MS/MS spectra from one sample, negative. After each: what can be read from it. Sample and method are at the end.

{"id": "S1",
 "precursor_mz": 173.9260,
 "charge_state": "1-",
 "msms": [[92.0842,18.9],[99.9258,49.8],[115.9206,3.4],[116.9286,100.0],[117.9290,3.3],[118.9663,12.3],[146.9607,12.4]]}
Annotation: Reads as inorganic or metal-containing ion. Eluted at 15.0 min. CE 40.

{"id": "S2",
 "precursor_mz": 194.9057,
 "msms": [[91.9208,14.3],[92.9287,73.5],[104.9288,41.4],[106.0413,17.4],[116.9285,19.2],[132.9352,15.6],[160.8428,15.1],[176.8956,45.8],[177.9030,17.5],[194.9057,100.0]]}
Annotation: Reads as inorganic or metal-containing ion. The spectrum may be mixed. Eluted at 15.3 min. CE 40.

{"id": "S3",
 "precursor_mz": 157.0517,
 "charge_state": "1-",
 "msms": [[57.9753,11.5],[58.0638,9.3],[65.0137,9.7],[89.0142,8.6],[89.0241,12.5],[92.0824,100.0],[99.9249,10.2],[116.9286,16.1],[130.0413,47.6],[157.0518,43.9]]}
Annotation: Tentative composition C8H5N4-. Much of the strong signal is not assigned to this ion. Eluted at 15.2 min. CE 40.

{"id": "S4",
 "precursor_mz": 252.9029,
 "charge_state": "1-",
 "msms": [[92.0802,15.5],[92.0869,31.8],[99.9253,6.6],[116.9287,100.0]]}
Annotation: Reads as inorganic or metal-containing ion. This scan alone may not settle the call. Eluted at 15.1 min. CE 40.

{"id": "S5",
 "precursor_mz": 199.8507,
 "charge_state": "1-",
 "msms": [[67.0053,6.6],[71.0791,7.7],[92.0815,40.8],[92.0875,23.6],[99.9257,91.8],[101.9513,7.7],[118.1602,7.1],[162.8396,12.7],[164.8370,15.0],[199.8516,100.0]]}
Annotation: Reads as inorganic or metal-containing ion. Eluted at 15.3 min. CE 40.

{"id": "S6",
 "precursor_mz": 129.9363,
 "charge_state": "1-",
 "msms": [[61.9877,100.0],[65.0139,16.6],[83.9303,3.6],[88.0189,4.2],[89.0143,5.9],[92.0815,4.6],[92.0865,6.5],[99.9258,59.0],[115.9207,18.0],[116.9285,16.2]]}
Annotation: Reads as inorganic or metal-containing ion. Eluted at 15.1 min. CE 40.

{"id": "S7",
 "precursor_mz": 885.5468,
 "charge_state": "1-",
 "msms": [[78.9586,100.0,"O3P-"],[92.0837,29.1],[96.0272,21.9],[96.9690,42.2,"H2O4P-"],[132.0336,21.2],[241.0134,31.2],[283.2649,49.6,"C18H35O2-"],[478.4074,22.7],[804.0405,23.8],[885.5519,89.4,"C47H82O13P- precursor"]]}
Annotation: Likely the lipid PI 38:4 (C47H83O13P, [M-H]-). Eluted at 15.0 min. CE 40.

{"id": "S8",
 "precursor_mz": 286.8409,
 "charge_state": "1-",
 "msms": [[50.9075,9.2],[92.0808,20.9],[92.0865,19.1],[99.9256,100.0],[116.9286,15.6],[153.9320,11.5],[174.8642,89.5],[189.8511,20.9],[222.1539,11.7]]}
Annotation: Reads as inorganic or metal-containing ion. Eluted at 15.3 min. CE 40.

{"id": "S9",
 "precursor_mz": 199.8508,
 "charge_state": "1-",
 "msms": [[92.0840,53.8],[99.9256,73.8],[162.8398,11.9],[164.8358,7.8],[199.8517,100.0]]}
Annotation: Reads as inorganic or metal-containing ion. Eluted at 14.9 min. CE 40.

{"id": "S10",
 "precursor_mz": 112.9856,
 "msms": [[68.9952,100.0,"CF3- (CO2 lost)"],[112.9857,3.5,"C2F3O2- precursor"]]}
Annotation: [M-H]- of C2HF3O2, probably Trifluoroacetic acid, O=C(O)C(F)(F)F. This scan alone may not settle the call. Eluted at 15.1 min. CE 40.
Structure candidates for C2HF3O2 [M-H]-, most likely first: Trifluoroacetic acid, O=C(O)C(F)(F)F 77%; something else 23%

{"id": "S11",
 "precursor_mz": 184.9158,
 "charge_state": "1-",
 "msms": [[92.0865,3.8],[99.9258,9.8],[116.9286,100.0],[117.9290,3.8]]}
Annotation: Reads as inorganic or metal-containing ion. Eluted at 15.4 min. CE 40.

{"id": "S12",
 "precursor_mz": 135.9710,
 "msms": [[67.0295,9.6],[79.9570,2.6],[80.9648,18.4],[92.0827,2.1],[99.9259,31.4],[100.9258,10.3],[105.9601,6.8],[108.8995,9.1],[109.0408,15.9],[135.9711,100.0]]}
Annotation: C2H2NO4S-; most likely C2H3NO4S as [M-H]-. No structure assigned. Eluted at 15.4 min. CE 40.

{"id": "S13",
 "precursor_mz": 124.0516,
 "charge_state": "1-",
 "msms": [[60.0313,50.8],[65.0141,48.3,"C3HN2- (C2H5NO lost)"],[82.0295,100.0,"C4H4NO- (CH2N2 lost)"],[82.0414,80.0,"C3H4N3- (C2H2O lost)"],[92.0835,69.5],[109.0046,84.2],[124.0516,72.7,"C5H6N3O- precursor"]]}
Annotation: C5H6N3O-; most likely C5H7N3O as [M-H]-. No structure assigned. Eluted at 15.4 min. CE 40.
Structure candidates for C5H7N3O [M-H]-, most likely first: 5-methyl-1,2-oxazole-4-carboximidamide, Cc1oncc1C(=N)N 12%; N-(1H-pyrazol-4-yl)acetamide, CC(=O)Nc1cn[nH]c1 4%; something else 84%

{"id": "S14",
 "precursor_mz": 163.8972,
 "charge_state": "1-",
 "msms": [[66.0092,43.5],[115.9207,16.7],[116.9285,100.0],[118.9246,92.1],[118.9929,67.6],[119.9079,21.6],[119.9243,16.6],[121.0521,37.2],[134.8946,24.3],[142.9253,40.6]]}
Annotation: Reads as inorganic or metal-containing ion. Eluted at 15.3 min. CE 40.

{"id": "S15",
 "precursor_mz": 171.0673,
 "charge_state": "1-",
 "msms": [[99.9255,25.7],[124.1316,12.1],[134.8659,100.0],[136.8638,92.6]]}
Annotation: Reads as inorganic or metal-containing ion. Eluted at 14.9 min. CE 40.

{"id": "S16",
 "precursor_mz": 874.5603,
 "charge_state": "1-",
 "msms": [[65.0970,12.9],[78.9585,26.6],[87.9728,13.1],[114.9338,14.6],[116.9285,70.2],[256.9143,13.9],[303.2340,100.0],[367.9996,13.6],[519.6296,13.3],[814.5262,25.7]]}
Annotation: Tentative composition C47H82NNaO10P-. Another ion of the same compound would help confirm this. Eluted at 15.4 min. CE 40.

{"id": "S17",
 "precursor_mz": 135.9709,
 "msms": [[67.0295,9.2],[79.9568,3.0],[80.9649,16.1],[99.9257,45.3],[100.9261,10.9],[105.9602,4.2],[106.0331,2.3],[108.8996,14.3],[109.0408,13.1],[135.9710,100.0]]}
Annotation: C2H2NO4S-; most likely C2H3NO4S as [M-H]-. No structure assigned. Eluted at 15.0 min. CE 40.

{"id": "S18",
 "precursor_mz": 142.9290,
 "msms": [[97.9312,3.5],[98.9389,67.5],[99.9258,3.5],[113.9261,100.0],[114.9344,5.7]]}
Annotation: Reads as inorganic or metal-containing ion. Eluted at 15.1 min. CE 40.

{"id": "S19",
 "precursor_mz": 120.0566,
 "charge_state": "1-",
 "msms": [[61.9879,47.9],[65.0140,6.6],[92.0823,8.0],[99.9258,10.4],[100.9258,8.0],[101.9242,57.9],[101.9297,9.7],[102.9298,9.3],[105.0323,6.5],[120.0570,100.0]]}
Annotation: Reads as inorganic or metal-containing ion. The spectrum may be mixed. Eluted at 15.1 min. CE 40.

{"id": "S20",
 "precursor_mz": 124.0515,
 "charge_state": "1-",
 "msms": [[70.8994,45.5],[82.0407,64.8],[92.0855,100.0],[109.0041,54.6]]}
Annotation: C5H6N3O-; most likely C5H7N3O as [M-H]-. No structure assigned. Eluted at 14.9 min. CE 40.

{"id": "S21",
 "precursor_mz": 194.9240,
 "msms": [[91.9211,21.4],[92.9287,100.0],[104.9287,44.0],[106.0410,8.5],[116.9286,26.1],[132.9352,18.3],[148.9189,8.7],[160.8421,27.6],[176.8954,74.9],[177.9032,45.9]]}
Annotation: Reads as inorganic or metal-containing ion. Eluted at 15.0 min. CE 40.

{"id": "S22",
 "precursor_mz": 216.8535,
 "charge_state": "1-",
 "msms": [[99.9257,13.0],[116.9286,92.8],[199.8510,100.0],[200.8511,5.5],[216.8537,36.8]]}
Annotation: Reads as inorganic or metal-containing ion. Eluted at 15.3 min. CE 40.

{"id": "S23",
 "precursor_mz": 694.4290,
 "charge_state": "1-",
 "msms": [[92.0835,30.4],[171.1029,100.0,"C9H15O3-"],[255.2319,23.6],[294.8976,12.3],[500.1096,11.7],[634.4000,20.0]]}
Annotation: Tentatively the lipid PC 25:1;O (C33H64NO9P, [M+HCOO]-). This scan alone may not settle the call. Eluted at 15.2 min. CE 40.

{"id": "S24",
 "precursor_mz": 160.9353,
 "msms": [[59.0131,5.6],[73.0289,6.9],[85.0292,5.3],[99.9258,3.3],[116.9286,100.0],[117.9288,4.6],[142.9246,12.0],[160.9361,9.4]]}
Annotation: Reads as inorganic or metal-containing ion. Eluted at 15.0 min. CE 40.

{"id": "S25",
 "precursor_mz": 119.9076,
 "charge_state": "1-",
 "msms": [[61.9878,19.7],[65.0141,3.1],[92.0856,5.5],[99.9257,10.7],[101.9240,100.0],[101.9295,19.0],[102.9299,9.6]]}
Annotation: Reads as inorganic or metal-containing ion. The spectrum may be mixed. Eluted at 15.3 min. CE 40.

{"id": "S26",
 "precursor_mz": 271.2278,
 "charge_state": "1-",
 "msms": [[59.0131,100.0,"C2H3O2-"],[92.0814,4.8],[92.0865,6.5],[271.2280,25.1,"C16H31O3- precursor"]]}
Annotation: Tentatively 3-Hydroxyhexadecanoic acid, CCCCCCCCCCCCCC(O)CC(=O)O or a related isomer (C16H32O3, [M-H]-). Eluted at 15.1 min. CE 40.
Structure candidates for C16H32O3 [M-H]-, most likely first: 3-Hydroxyhexadecanoic acid, CCCCCCCCCCCCCC(O)CC(=O)O 22%; something else 78%

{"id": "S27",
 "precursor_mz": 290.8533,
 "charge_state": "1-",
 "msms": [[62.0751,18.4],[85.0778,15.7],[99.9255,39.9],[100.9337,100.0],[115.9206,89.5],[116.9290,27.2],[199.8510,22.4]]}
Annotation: Reads as inorganic or metal-containing ion. Eluted at 15.3 min. CE 40.

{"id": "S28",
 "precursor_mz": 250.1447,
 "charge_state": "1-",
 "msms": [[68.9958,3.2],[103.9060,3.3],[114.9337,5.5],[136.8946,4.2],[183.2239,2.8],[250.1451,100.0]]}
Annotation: The ion is C14H20NO3-. This scan alone may not settle the call. Eluted at 15.3 min. CE 40.

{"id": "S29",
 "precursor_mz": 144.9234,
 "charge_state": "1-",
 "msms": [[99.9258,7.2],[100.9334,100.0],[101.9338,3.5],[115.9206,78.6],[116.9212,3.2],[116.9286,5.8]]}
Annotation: Reads as inorganic or metal-containing ion. Eluted at 15.4 min. CE 40.

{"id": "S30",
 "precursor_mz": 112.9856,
 "msms": [[68.9952,100.0,"CF3- (CO2 lost)"],[112.9858,4.0,"C2F3O2- precursor"]]}
Annotation: [M-H]- of C2HF3O2, probably Trifluoroacetic acid, O=C(O)C(F)(F)F. Class: Carboxylic acids and derivatives. Eluted at 15.2 min. CE 40.
Structure candidates for C2HF3O2 [M-H]-, most likely first: Trifluoroacetic acid, O=C(O)C(F)(F)F 81%; something else 19%

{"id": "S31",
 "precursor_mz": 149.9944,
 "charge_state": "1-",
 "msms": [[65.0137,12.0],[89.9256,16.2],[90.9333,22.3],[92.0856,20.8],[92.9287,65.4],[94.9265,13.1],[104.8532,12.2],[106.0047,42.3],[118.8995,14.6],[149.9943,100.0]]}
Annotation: Reads as inorganic or metal-containing ion. Eluted at 15.4 min. CE 40.

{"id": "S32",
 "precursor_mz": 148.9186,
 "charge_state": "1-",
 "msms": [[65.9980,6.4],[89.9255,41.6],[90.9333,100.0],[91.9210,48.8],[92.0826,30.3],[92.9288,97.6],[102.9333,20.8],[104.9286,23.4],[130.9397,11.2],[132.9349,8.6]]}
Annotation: Reads as inorganic or metal-containing ion. Eluted at 15.0 min. CE 40.

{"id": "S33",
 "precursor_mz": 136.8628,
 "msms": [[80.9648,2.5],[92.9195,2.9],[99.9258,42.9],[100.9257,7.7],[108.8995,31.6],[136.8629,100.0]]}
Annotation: Reads as inorganic or metal-containing ion. The spectrum may be mixed. Eluted at 15.0 min. CE 40.

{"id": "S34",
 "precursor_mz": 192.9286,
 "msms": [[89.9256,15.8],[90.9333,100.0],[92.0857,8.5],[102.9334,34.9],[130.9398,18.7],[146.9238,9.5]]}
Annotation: Reads as inorganic or metal-containing ion. Eluted at 15.2 min. CE 40.

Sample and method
Source: Canis lupus familiaris
Acquired on: Thermo Q Exactive Orbitrap
Sample: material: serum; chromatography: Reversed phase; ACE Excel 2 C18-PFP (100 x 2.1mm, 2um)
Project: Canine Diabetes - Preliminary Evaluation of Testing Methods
